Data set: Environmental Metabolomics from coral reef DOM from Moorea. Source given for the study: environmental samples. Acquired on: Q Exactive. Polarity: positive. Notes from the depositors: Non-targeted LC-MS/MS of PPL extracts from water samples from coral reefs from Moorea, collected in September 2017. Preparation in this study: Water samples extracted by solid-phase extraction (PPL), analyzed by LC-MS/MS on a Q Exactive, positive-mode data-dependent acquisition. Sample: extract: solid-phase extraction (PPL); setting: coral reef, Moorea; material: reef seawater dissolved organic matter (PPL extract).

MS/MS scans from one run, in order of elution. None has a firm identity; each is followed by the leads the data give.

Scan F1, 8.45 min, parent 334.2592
VERY STRONG (60-100%): 95.0856 [C7H11+]	107.0857 [C8H11+]	149.1324 [C11H17+ (loss of C6H19NO5)]	249.1858 [C16H25O2+ (loss of CH11NO3)]	281.2112 [C17H29O3+ (loss of 2 H2O + NH3)]
STRONG (25-60%): 109.1015 [C8H13+]	113.0962 [C7H13O+]	119.0856 [C9H11+]	167.1433 [C11H19O+ (loss of C6H17NO4)]	317.1769
Interpretation: Tentative composition C17H36NO5+.

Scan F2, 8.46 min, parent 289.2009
VERY STRONG (60-100%): 89.0599 [C4H9O2+]	248.1815
STRONG (25-60%): 133.0861 [C6H13O3+ (loss of C9H16O2)]	193.1588 [C13H21O+ (loss of C2H8O4)]	221.1539 [C14H21O2+ (loss of CH8O3)]
MEDIUM (5-25%): 95.0857 [C7H11+ (loss of C8H18O5)]	183.1383 [C11H19O2+ (loss of C4H10O3)]	229.1232	239.1648 [C14H23O3+ (loss of CH6O2)]	247.1783
Interpretation: Likely formula C15H28O5 ([M+H]+, ion C15H29O5+).

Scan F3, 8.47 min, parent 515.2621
VERY STRONG (60-100%): 515.2649 [C27H40NaO8+ precursor]
STRONG (25-60%): 171.1383 [C10H19O2+]	225.1968
MEDIUM (5-25%): 89.0599	95.0856 [C7H11+]	133.0862	139.1121 [C9H15O+]	140.1155	172.1413	219.1882
Interpretation: Likely formula C27H40O8 ([M+Na]+, ion C27H40NaO8+). This ion alone may not settle the call.

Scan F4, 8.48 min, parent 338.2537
VERY STRONG (60-100%): 117.0547 [C5H9O3+]
STRONG (25-60%): 143.1069 [C8H15O2+ (loss of C8H21NO4)]
MEDIUM (5-25%): 83.0857 [C6H11+]	89.0598 [C4H9O2+]	111.0805 [C7H11O+]	133.0861 [C6H13O3+]	139.1119 [C9H15O+ (loss of C7H21NO5)]	161.0811 [C7H13O4+ (loss of C9H23NO2)]	171.1382 [C10H19O2+ (loss of C6H17NO4)]
WEAK (0-5%): 289.2014 [C15H29O5+ (loss of CH7NO)]
Interpretation: Likely formula C16H32O6 ([M+NH4]+, ion C16H36NO6+).

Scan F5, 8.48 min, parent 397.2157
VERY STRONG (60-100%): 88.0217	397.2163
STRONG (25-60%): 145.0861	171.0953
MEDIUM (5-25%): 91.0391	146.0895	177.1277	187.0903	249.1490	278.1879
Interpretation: Small ions: 145.0861 C7H13O3+, 91.0391 C3H7O3+. Tentative formulas, best first: C20H33N2O4S+ (87% of fragment height).

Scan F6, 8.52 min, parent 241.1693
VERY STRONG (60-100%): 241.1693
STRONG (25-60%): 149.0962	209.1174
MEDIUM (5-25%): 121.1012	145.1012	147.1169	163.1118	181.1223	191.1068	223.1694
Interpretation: Small ions: 147.1169 C11H15+, 145.1012 C11H13+, 121.1012 C9H13+.

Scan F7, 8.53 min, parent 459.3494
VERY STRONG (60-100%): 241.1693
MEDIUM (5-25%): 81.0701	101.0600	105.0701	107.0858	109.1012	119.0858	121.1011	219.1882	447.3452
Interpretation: Small ions: 121.1011 C9H13+, 119.0858 C9H11+, 109.1012 C8H13+, 107.0858 C8H11+, 105.0701 C8H9+, 101.0600 C5H9O2+, 81.0701 C6H9+.

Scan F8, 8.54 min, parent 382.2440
VERY STRONG (60-100%): 89.0598 [C4H9O2+]	139.1118 [C9H15O+]
STRONG (25-60%): 117.0547 [C5H9O3+]	133.0860 [C6H13O3+]	171.1381 [C10H19O2+]	177.1123 [C8H17O4+]	183.1381 [C11H19O2+ (loss of C6H17NO6)]
MEDIUM (5-25%): 121.1012 [C9H13+]	143.1067 [C8H15O2+]	333.2272
Interpretation: Likely formula C17H32O8 ([M+NH4]+, ion C17H36NO8+). Likely class: Carboxylic acids and derivatives. This scan alone may not settle the call.

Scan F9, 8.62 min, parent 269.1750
VERY STRONG (60-100%): 111.0442 [C6H7O2+ (loss of C9H18O2)]
MEDIUM (5-25%): 83.0493 [C5H7O+ (loss of C10H18O3)]	119.0857 [C9H11+ (loss of C6H14O4)]	121.1013 [C9H13+ (loss of C6H12O4)]	143.0704 [C7H11O3+ (loss of C8H14O)]	159.1170 [C12H15+ (loss of C3H10O4)]	183.1170 [C14H15+ (loss of CH10O4)]	201.1275 [C14H17O+ (loss of CH8O3)]	219.1383 [C14H19O2+ (loss of CH6O2)]	233.1539 [C15H21O2+ (loss of 2 H2O)]
Interpretation: Likely formula C15H24O4 ([M+H]+, ion C15H25O4+).

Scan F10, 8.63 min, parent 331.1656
VERY STRONG (60-100%): 229.1346 [C14H17N2O+ (loss of C4H6O3)]	303.1700 [C17H23N2O3+ (loss of CO)]
STRONG (25-60%): 113.0598 [C6H9O2+]	271.1421
MEDIUM (5-25%): 119.0856 [C9H11+]	157.1013 [C12H13+ (loss of C6H10N2O4)]	253.1214	257.1269	299.1360	313.1807
Interpretation: Likely formula C18H22N2O4 ([M+H]+, ion C18H23N2O4+).

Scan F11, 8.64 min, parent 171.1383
VERY STRONG (60-100%): 171.1379 [C10H19O2+ precursor]
MEDIUM (5-25%): 83.0858 [C6H11+ (loss of C4H8O2)]	89.0711	101.0599 [C5H9O2+ (loss of C5H10)]
WEAK (0-5%): 88.9529	109.1012 [C8H13+ (loss of C2H6O2)]	111.0805 [C7H11O+ (loss of C3H8O)]	125.1327 [C9H17+ (loss of CH2O2)]	129.0912 [C7H13O2+ (loss of C3H6)]	153.1276 [C10H17O+ (loss of H2O)]
Interpretation: Likely formula C10H18O2 ([M+H]+, ion C10H19O2+).

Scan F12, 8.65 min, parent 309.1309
VERY STRONG (60-100%): 278.1937	309.1310 [C14H22NaO6+ precursor]
STRONG (25-60%): 168.1749	277.1434
MEDIUM (5-25%): 95.0856 [C7H11+]	189.0916 [C12H13O2+ (loss of C2H9NaO4)]	217.1226 [C14H17O2+ (loss of H5NaO4)]	227.1333	231.1383	249.1485
Interpretation: Likely formula C14H22O6 ([M+Na]+, ion C14H22NaO6+). This scan alone may not settle the call.

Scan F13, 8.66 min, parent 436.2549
VERY STRONG (60-100%): 201.1123 [C10H17O4+]
STRONG (25-60%): 111.0442 [C6H7O2+]	215.1281 [C11H19O4+]	259.1541 [C13H23O5+ (loss of C7H15NO4)]
MEDIUM (5-25%): 101.0598 [C5H9O2+]	115.0754 [C6H11O2+]	129.0548 [C6H9O3+]	143.0704 [C7H11O3+]	161.0812 [C7H13O4+]	401.2194
Interpretation: Likely (AA-BD)2 linear, O=C(O)CCCCC(=O)OCCCCOC(=O)CCCCC(=O)OCCCCO or a close isomer (C20H34O9, [M+NH4]+).

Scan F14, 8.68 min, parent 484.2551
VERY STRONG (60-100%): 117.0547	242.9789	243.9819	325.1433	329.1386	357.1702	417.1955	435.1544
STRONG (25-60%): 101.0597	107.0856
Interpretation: Tentative composition C24H38NO9+. This scan alone may not settle the call.

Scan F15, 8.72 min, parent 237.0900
VERY STRONG (60-100%): 111.0442 [C6H7O2+ (loss of C4H11ClO2)]	115.0755 [C6H11O2+ (loss of C4H7ClO2)]	129.0548 [C6H9O3+ (loss of C4H9ClO)]
STRONG (25-60%): 143.0705 [C7H11O3+ (loss of C3H7ClO)]	161.0811 [C7H13O4+ (loss of C3H5Cl)]
MEDIUM (5-25%): 83.0494 [C5H7O+ (loss of C5H11ClO3)]	97.0649 [C6H9O+ (loss of C4H9ClO3)]	101.0599 [C5H9O2+ (loss of C5H9ClO2)]	147.0654 [C6H11O4+ (loss of C4H7Cl)]	223.0735 [C9H16ClO4+ (loss of CH2)]
Interpretation: Tentative composition C10H18ClO4+.

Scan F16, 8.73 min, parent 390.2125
VERY STRONG (60-100%): 173.0813 [C8H13O4+]	373.1876
STRONG (25-60%): 155.0705 [C8H11O3+]	281.1377 [C15H21O5+ (loss of C3H11NO3)]	309.1337 [C16H21O6+ (loss of C2H11NO2)]	341.1616
MEDIUM (5-25%): 111.0443 [C6H7O2+]	189.0914 [C12H13O2+]	221.1175	249.1120
Interpretation: Likely formula C18H28O8 ([M+NH4]+, ion C18H32NO8+). This scan alone may not settle the call.

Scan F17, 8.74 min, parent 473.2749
VERY STRONG (60-100%): 111.0442 [C6H7O2+]	201.1123 [C10H17O4+]
STRONG (25-60%): 101.0599 [C5H9O2+]	129.0548 [C6H9O3+]	401.2177 [C20H33O8+ (loss of C4H8O)]	473.2752 [C24H41O9+ precursor]
MEDIUM (5-25%): 83.0494 [C5H7O+]	183.1021 [C10H15O3+]	255.1593 [C14H23O4+]	273.1699 [C14H25O5+]
Interpretation: Tentative composition C24H41O9+.

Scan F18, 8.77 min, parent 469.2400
VERY STRONG (60-100%): 107.0857 [C8H11+]	313.1437 [C19H21O4+ (loss of C3H17NaO5)]	331.1544 [C19H23O5+ (loss of C3H15NaO4)]
STRONG (25-60%): 309.1484	327.1592 [C20H23O4+ (loss of C2H15NaO5)]	345.1705 [C20H25O5+ (loss of C2H13NaO4)]	355.1547	373.1653
MEDIUM (5-25%): 121.1014 [C9H13+]	267.1386
Interpretation: Tentative composition C22H38NaO9+. This scan alone may not settle the call.

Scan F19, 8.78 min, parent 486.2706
VERY STRONG (60-100%): 107.0857 [C8H11+]	331.1542	373.1653 [C21H25O6+ (loss of C3H15NO3)]
STRONG (25-60%): 115.0755 [C6H11O2+]	313.1433	327.1588	345.1696	355.1546 [C21H23O5+ (loss of C3H17NO4)]	387.1830
MEDIUM (5-25%): 309.1479
Interpretation: Tentative composition C24H40NO9+. This scan alone may not settle the call.

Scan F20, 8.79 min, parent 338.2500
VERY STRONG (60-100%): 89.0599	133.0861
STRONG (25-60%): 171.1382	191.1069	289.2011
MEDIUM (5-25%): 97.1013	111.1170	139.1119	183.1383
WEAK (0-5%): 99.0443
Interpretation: Small ions: 139.1119 C9H15O+, 133.0861 C6H13O3+, 111.1170 C8H15+, 97.1013 C7H13+, 89.0599 C4H9O2+. Often a marker: 133.0861 (polyethylene glycol unit), 89.0599 (polyethylene glycol unit); isomers are possible.

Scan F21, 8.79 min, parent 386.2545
VERY STRONG (60-100%): 207.1017 [C12H15O3+ (loss of C8H21NO3)]
STRONG (25-60%): 87.0441 [C4H7O2+]	121.0648 [C8H9O+]	177.1275 [C12H17O+ (piece *Cc1cc(C)c(O)c(C(C)(C)C)c1)]
MEDIUM (5-25%): 163.0755 [C10H11O2+]	263.1641	313.1642 [C16H25O6+ (piece *c1cc(CCC(=O)OCCOCCOCCO)cc(C)c1O)]
WEAK (0-5%): 89.0597	133.0860	219.1381
Interpretation: Likely Cc1cc(CCC(=O)OCCOCCOCCO)cc(C(C)(C)C)c1O (C20H32O6, [M+NH4]+). Likely class: Benzene and substituted derivatives.
Candidates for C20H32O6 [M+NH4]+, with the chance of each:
Cc1cc(CCC(=O)OCCOCCOCCO)cc(C(C)(C)C)c1O 0.80
something else 0.20

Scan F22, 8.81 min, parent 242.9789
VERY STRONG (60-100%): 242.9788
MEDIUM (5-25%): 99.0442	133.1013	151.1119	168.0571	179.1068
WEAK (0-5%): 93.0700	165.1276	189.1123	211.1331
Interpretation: Unknown.

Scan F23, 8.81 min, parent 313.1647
VERY STRONG (60-100%): 121.0649 [C8H9O+ (loss of C8H16O5)]
STRONG (25-60%): 87.0442 [C4H7O2+]	207.1019 [C12H15O3+ (loss of C4H10O3)]
MEDIUM (5-25%): 115.0755 [C6H11O2+ (loss of C10H14O4)]	116.0788	164.0423
WEAK (0-5%): 93.0700	163.0393 [C9H7O3+ (loss of C7H18O3)]	175.1119	203.1065
Interpretation: Likely formula C16H24O6 ([M+H]+, ion C16H25O6+).
Candidates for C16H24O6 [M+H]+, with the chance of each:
COc1ccc(CCC(=O)OCCOCCOCCO)cc1 (in silico) 0.16
something else 0.84

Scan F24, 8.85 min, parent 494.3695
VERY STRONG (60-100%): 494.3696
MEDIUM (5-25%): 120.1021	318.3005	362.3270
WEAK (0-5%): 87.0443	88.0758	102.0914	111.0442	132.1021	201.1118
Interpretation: Losses from the precursor: C5H8O4 to 362.3270. Tentative formulas, best first: C25H52NO8+ (97% of fragment height). Under C25H52NO8+: fragment formulas: 362.3270 C20H44NO4+, 318.3005 C18H40NO3+, 201.1118 C10H17O4+, 111.0442 C6H7O2+, 87.0443 C4H7O2+.

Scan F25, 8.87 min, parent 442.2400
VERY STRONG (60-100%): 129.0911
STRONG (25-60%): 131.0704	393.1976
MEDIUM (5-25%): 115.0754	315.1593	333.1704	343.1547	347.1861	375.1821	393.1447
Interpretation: Small ions: 131.0704 C6H11O3+, 129.0911 C7H13O2+, 115.0754 C6H11O2+.

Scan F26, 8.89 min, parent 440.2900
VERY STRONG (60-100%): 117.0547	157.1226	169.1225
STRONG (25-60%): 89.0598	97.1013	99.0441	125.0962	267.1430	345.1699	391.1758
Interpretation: Small ions: 169.1225 C10H17O2+, 157.1226 C9H17O2+, 125.0962 C8H13O+, 117.0547 C5H9O3+, 99.0441 C5H7O2+, 97.1013 C7H13+, 89.0598 C4H9O2+. Often a marker: 89.0598 (polyethylene glycol unit); isomers are possible.

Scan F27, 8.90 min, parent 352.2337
VERY STRONG (60-100%): 125.0963 [C8H13O+]	143.0260	157.1226 [C9H17O2+ (loss of C7H17NO5)]
STRONG (25-60%): 97.1013 [C7H13+]	117.0547 [C5H9O3+]
MEDIUM (5-25%): 79.0545 [C6H7+]	115.0312	173.0815 [C8H13O4+ (loss of C8H21NO3)]	179.0918 [C7H15O5+ (loss of C9H19NO2)]	303.1592
Interpretation: Likely formula C16H30O7 ([M+NH4]+, ion C16H34NO7+).

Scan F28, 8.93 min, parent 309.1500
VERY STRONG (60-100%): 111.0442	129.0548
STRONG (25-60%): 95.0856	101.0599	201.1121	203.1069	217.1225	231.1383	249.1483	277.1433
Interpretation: Small ions: 129.0548 C6H9O3+, 111.0442 C6H7O2+, 101.0599 C5H9O2+, 95.0856 C7H11+.

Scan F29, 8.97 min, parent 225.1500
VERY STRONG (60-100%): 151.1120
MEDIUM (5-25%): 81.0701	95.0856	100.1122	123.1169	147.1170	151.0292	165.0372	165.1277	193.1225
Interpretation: Losses from the precursor: CH4O to 193.1225, C2H4O2 to 165.1277. Small ions: 165.1277 C11H17O+, 151.1120 C10H15O+, 147.1170 C11H15+, 123.1169 C9H15+, 95.0856 C7H11+, 81.0701 C6H9+.

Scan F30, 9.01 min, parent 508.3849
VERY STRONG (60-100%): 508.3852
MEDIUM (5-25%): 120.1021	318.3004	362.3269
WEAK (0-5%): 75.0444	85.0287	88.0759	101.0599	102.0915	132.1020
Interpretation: Losses from the precursor: C6H10O4 to 362.3269. Tentative formulas, best first: C26H54NO8+ (97% of fragment height). Under C26H54NO8+: fragment formulas: 362.3269 C20H44NO4+, 318.3004 C18H40NO3+, 101.0599 C5H9O2+, 85.0287 C4H5O2+, 75.0444 C3H7O2+.

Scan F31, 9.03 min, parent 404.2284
VERY STRONG (60-100%): 187.0969 [C9H15O4+]	373.1869 [C18H29O8+ (loss of CH5N)]
STRONG (25-60%): 95.0857 [C7H11+]	111.0441 [C6H7O2+]	165.0914 [C10H13O2+]	323.1484 [C17H23O6+ (loss of C2H11NO2)]
MEDIUM (5-25%): 107.0858 [C8H11+]	130.0290	231.1026	387.1075
Interpretation: Tentative composition C19H34NO8+.

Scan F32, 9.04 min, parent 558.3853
VERY STRONG (60-100%): 171.1382 [C10H19O2+ (piece *CCOC(=O)CCCCCCC)]
STRONG (25-60%): 89.0599 [C4H9O2+ (piece *CCOCCO)]
MEDIUM (5-25%): 87.0442 [C4H7O2+]	133.0861 [C6H13O3+ (piece *CCOCCOCCO)]	177.1123 [C8H17O4+ (piece *CCOCCOCCOCCO)]	183.1380 [C11H19O2+]
WEAK (0-5%): 99.0441	101.0598	139.1118 [C9H15O+]	509.3302
Interpretation: Likely CCCCCCCC(=O)OCCOCCOCCOCCOCCOCCOCCOCCOCCO (C26H52O11, [M+NH4]+). Likely class: Fatty Acyls.
Candidates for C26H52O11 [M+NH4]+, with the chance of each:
CCCCCCCC(=O)OCCOCCOCCOCCOCCOCCOCCOCCOCCO 0.71
CCCCC(CC)C(=O)OCCOCCOCCOCCOCCOCCOCCOCCOCCO 0.05
something else 0.24

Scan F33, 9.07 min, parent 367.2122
VERY STRONG (60-100%): 217.1227 [C14H17O2+ (loss of C6H14O4)]	251.0470
STRONG (25-60%): 161.0600 [C10H9O2+]
MEDIUM (5-25%): 261.1486 [C16H21O3+ (loss of C4H10O3)]
WEAK (0-5%): 95.0493	101.0598	152.0622	153.0701 [C12H9+]	233.0365
Interpretation: Likely formula C20H30O6 ([M+H]+, ion C20H31O6+).

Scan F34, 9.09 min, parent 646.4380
VERY STRONG (60-100%): 171.1382 [C10H19O2+]
STRONG (25-60%): 89.0598 [C4H9O2+]
MEDIUM (5-25%): 87.0443 [C4H7O2+]	133.0860 [C6H13O3+]	523.2634	524.2692
WEAK (0-5%): 81.0701	99.0441 [C5H7O2+]	177.1124	288.2527
Interpretation: Tentatively CCCCCCCC(=O)OCCOCCOCCOCCOCCOCCOCCOCCOCCOCCOCCO (C30H60O13, [M+NH4]+). Likely class: Fatty Acyls. This scan alone may not settle the call.
Candidates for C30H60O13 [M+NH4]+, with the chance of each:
CCCCCCCC(=O)OCCOCCOCCOCCOCCOCCOCCOCCOCCOCCOCCO 0.68
CCCCC(CC)C(=O)OCCOCCOCCOCCOCCOCCOCCOCCOCCOCCOCCO 0.07
something else 0.25
